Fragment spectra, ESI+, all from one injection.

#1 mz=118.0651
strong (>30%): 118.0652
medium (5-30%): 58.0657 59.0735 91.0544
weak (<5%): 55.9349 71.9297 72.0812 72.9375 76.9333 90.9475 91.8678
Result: The ion is C8H8N+. Observed at 180 s.

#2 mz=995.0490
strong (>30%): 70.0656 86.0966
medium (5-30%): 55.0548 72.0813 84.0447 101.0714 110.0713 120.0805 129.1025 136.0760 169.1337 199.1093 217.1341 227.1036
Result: Fragments with one fitting formula: 169.1337 C9H17N2O+, 136.0760 C8H10NO+, 129.1025 C6H13N2O+, 120.0805 C8H10N+, 110.0713 C5H8N3+, 101.0714 C4H9N2O+, 86.0966 C5H12N+, 84.0447 C4H6NO+, 72.0813 C4H10N+, 70.0656 C4H8N+, 55.0548 C4H7+. Possible markers: 136.0760 (tyrosine immonium), 120.0805 (phenylalanine immonium), 86.0966 (leucine or isoleucine immonium). Observed at 267 s.

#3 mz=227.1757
strong (>30%): 86.0966 [C5H12N+] 227.1759 [precursor]
medium (5-30%): 90.9767 114.0915 [C6H12NO+] 154.1591 [C10H20N+] 182.1539 [C11H20NO+] 199.1803 [C11H23N2O+]
weak (<5%): 71.0858 73.0558 98.0967 149.9093 200.1833
Result: [M+H]+ of C12H22N2O2; a weak lead is Cyclo(L-leucyl-leucyl), CC(C)CC1NC(=O)C(CC(C)C)NC1=O or something close to it. (p = 0.51). Observed at 209 s.
Ranked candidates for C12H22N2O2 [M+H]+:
- 51% Cyclo(L-leucyl-leucyl), CC(C)CC1NC(=O)C(CC(C)C)NC1=O
- 4% Cyclo-(Leu-Ile), CCC(C)C1N=C(O)C(CC(C)C)N=C1O
- 45% none of these

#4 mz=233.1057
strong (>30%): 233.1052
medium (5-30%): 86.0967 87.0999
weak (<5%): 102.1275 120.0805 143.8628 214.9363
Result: Fragments with one fitting formula: 102.1275 C6H16N+, 86.0967 C5H12N+. Possible markers: 86.0967 (leucine or isoleucine immonium). Observed at 266 s.

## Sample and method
Species: Pseudomonas psychrophila
MS platform: Q Exactive
Preparation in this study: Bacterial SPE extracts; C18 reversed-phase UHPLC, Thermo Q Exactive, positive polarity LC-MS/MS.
This injection: method: C18 RP, positive, Q Exactive
Project: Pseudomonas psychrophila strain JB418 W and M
Keywords: bacteria, cheese culture
Repository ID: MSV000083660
